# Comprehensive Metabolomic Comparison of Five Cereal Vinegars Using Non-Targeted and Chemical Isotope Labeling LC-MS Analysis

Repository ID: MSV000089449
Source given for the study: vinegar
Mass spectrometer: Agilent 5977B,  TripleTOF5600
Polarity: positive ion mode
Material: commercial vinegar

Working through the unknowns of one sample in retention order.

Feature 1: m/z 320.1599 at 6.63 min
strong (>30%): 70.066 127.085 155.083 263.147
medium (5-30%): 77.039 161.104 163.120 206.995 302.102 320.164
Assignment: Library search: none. No confident formula. Fragments with one fitting formula: 77.039 C6H5+, 70.066 C4H8N+.

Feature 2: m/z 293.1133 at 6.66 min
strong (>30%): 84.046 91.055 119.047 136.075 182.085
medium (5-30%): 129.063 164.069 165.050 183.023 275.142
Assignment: Ion C14H17N2O5+, likely [M+H]+ of C14H16N2O5; structure open.
Possible structures for C14H18N2O6 [M+H-H2O]+ (probability): alpha-Glutamyl-Tyrosine, NC(CCC(=O)O)C(=O)NC(Cc1ccc(O)cc1)C(=O)O: 0.15; Glutamyltyrosine, NC(CCC(=O)NC(Cc1ccc(O)cc1)C(=O)O)C(=O)O: 0.07; something else: 0.78
Peak assignments: 84.046 C4H6NO+; 91.055 C7H7+; 136.075 C8H10NO+; 165.050 C4H9N2O5+; 182.085 C12H10N2+•

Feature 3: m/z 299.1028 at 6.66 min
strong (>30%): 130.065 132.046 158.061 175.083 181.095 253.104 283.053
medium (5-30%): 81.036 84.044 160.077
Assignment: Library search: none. No confident formula. Fragments with one fitting formula: 130.065 C9H8N+.

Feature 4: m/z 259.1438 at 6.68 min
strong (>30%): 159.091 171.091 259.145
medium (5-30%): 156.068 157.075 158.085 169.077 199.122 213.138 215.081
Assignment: Ion C15H19N2O2+, likely [M+H]+ of C15H18N2O2; structure open.
Possible structures for C15H18N2O2 [M+H]+ (probability): 2-(2-cyclopropylbenzimidazol-1-yl)-3-methylbutanoic acid, CC(C)C(C(=O)O)n1c(C2CC2)nc2ccccc21: 0.24; something else: 0.76
Peak assignments: 156.068 C10H8N2+•; 157.075 C10H9N2+; 158.085 C10H10N2+•; 169.077 C11H9N2+ (C4H10O2 lost); 171.091 C11H11N2+ (C4H8O2 lost); 213.138 C14H17N2+ (CH2O2 lost); 215.081 C12H11N2O2+ (C3H8 lost); 259.145 C15H19N2O2+ (precursor)

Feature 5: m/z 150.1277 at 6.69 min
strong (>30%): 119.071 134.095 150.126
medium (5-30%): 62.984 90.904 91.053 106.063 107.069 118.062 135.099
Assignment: The ion is C10H16N+.

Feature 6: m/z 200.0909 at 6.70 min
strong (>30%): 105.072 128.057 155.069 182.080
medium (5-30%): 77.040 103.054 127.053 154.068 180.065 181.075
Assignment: Best ion formula, uncertain: C9H14NO4+. This spectrum alone may not be enough to confirm it.
Peak assignments: 77.040 C6H5+; 103.054 C8H7+ (CH7NO4 lost); 155.069 C8H11O3+ (CH3NO lost); 182.080 C9H12NO3+ (H2O lost)

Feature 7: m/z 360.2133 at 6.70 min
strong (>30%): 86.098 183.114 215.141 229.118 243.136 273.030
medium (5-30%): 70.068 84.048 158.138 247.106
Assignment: The ion is C16H30N3O6+.
Peak assignments: 183.114 C9H15N2O2+; 215.141 C10H19N2O3+; 229.118 C10H17N2O4+; 243.136 C11H19N2O4+

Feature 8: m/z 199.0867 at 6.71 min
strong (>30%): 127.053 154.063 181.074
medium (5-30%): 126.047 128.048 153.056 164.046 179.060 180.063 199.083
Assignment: Best ion formula, uncertain: C12H11N2O+. This spectrum alone may not be enough to confirm it.

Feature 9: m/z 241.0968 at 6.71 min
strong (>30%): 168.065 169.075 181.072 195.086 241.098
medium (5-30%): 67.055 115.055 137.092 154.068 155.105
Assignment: Ion C14H13N2O2+, likely [M+H]+ of C14H12N2O2; structure open.

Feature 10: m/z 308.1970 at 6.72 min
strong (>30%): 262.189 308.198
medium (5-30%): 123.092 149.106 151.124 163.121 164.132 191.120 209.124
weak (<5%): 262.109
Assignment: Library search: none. No confident formula. Fragments with one fitting formula: 151.124 C9H15N2+, 123.092 C7H11N2+.

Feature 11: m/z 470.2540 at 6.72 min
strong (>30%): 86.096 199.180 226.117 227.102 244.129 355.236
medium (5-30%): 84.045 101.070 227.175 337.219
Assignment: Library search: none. No confident formula. Fragments with one fitting formula: 86.096 C5H12N+, 84.045 C4H6NO+.

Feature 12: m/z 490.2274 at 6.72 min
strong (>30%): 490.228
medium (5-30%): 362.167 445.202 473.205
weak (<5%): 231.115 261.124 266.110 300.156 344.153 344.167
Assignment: Ion C21H33N5NaO7+, likely [M+Na]+ of C21H33N5O7; structure open. This ion alone may not settle the call.
Peak assignments: 344.153 C11H23N5NaO6+; 490.228 C21H33N5NaO7+ (precursor)

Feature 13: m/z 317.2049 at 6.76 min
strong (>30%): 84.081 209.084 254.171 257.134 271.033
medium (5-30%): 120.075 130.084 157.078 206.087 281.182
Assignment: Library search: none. No confident formula. Fragments with one fitting formula: 84.081 C5H10N+.

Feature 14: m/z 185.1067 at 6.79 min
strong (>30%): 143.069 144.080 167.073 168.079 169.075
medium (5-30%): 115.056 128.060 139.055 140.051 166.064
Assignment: Best ion formula, uncertain: C12H13N2+. This spectrum alone may not be enough to confirm it.

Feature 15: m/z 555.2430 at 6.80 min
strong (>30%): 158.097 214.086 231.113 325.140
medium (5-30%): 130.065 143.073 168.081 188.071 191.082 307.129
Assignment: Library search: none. No confident formula. Fragments with one fitting formula: 158.097 C11H12N+, 130.065 C9H8N+.

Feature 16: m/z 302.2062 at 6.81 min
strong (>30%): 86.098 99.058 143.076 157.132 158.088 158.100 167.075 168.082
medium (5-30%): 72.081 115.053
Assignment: Best ion formula, uncertain: C14H28N3O4+. This spectrum alone may not be enough to confirm it. Some main peaks are unassigned, so the spectrum may be mixed.

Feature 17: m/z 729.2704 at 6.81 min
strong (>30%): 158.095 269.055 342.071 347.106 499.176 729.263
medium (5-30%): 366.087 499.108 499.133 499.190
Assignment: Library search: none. Tentative formulas, best first: C36H42N4NaO11+ 0.11.

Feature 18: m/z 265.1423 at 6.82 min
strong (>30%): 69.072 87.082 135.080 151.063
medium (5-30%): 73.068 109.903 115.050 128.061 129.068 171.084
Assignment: Ion C15H21O4+, likely [M+H]+ of C15H20O4; structure open. Some main peaks are unassigned, so the spectrum may be mixed.

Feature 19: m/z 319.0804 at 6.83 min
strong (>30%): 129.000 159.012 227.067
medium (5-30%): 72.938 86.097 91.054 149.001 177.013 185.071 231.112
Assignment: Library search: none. No confident formula. Fragments with one fitting formula: 91.054 C7H7+, 86.097 C5H12N+.

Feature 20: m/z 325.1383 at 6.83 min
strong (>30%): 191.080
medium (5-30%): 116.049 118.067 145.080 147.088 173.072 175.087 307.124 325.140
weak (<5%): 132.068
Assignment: Likely Quinoxalinedione + 2Methyl +, Cc1cc2[nH]c(=O)c(=O)n(CC(O)C(O)C(O)CO)c2cc1C (C15H20N2O6, [M+H]+).
Possible structures for C15H20N2O6 [M+H]+ (probability): Quinoxalinedione + 2Methyl +, Cc1cc2[nH]c(=O)c(=O)n(CC(O)C(O)C(O)CO)c2cc1C: 0.76; Cc1cc2[nH]c(=O)c(=O)[nH]c2c(CC(O)C(O)C(O)CO)c1C: 0.05; something else: 0.19
Peak assignments: 116.049 C8H6N+; 173.072 C10H9N2O+; 175.087 C10H11N2O+; 191.080 C10H11N2O2+ from *n1c(=O)c(=O)[nH]c2cc(C)c(C)cc21; 325.140 C15H21N2O6+ (precursor)

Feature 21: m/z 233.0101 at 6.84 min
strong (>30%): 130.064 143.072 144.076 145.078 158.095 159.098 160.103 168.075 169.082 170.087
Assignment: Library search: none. No confident formula.

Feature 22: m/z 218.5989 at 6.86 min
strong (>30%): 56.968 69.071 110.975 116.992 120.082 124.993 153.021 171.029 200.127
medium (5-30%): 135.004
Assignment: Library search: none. No confident formula.

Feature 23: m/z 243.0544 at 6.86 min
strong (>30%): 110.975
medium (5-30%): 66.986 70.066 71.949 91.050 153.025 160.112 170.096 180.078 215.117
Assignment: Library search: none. No confident formula. Fragments with one fitting formula: 70.066 C4H8N+.

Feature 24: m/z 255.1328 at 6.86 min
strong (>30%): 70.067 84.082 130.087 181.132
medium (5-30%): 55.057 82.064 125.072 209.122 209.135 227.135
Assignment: Best ion formula, uncertain: C12H19N2O4+. This spectrum alone may not be enough to confirm it.

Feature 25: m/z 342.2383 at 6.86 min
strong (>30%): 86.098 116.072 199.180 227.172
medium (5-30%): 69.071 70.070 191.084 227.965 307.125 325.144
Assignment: Best ion formula, uncertain: C17H32N3O4+. Some main peaks are unassigned, so the spectrum may be mixed.

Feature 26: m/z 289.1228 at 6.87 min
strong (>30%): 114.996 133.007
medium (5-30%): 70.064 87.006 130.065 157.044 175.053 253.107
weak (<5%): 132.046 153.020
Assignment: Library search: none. No confident formula. Fragments with one fitting formula: 130.065 C9H8N+, 70.064 C4H8N+.

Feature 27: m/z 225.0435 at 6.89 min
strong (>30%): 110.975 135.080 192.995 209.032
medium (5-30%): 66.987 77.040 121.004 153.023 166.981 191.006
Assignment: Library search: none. No confident formula. Fragments with one fitting formula: 77.040 C6H5+.

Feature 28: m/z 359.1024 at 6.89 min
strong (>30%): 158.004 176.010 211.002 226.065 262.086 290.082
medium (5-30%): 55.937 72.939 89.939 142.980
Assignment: Likely iron adduct ion: FeC14H25NO6+.

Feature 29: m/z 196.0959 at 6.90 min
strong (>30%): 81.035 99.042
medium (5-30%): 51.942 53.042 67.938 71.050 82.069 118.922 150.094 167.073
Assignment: Best ion formula, uncertain: C10H14NO3+. Some main peaks are unassigned, so the spectrum may be mixed.

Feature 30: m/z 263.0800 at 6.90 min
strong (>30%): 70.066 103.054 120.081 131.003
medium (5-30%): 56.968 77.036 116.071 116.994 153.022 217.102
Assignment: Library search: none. Tentative formulas, best first: C8H15N4O4S+ 0.10. Fragments with one fitting formula: 120.081 C8H10N+, 116.071 C5H10NO2+, 103.054 C8H7+, 70.066 C4H8N+.

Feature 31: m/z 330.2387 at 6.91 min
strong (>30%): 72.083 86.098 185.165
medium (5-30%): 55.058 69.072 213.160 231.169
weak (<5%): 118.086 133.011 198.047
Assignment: The ion is C16H32N3O4+. A better scan would help confirm this.

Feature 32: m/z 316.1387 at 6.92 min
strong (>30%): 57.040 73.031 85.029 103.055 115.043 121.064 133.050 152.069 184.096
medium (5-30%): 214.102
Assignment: Best ion formula, uncertain: C14H22NO7+.

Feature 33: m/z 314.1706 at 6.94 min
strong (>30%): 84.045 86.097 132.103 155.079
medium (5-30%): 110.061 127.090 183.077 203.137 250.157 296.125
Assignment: Ion C14H24N3O5+, likely [M+H]+ of C14H23N3O5; structure open.
Possible structures for C14H23N3O5 [M+H]+ (probability): CCC(C)C(NC(=O)C(C)NC(=O)C1CCC(=O)N1)C(=O)O (in silico): 0.08; CC(C)CC(NC(=O)C(C)NC(=O)C1CCC(=O)N1)C(=O)O (in silico): 0.03; something else: 0.89
Peak assignments: 84.045 C4H6NO+; 86.097 C5H12N+; 110.061 C6H8NO+; 132.103 C6H14NO2+; 183.077 C8H11N2O3+; 250.157 C13H20N3O2+ (CH2O2 + H2O lost)

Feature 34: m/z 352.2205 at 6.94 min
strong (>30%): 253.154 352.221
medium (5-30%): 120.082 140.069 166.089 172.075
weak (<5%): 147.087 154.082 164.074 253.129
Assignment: [M+Na]+ of C16H31N3O4; a weak lead is Val-Val-Ile, CCC(C)C(NC(=O)C(NC(=O)C(N)C(C)C)C(C)C)C(=O)O or something close to it. This ion alone may not settle the call.
Peak assignments: 120.082 C8H10N+; 140.069 C5H11NNaO2+; 154.082 C3H12N3O4+; 172.075 C11H10NO+; 352.221 C16H31N3NaO4+ (precursor)
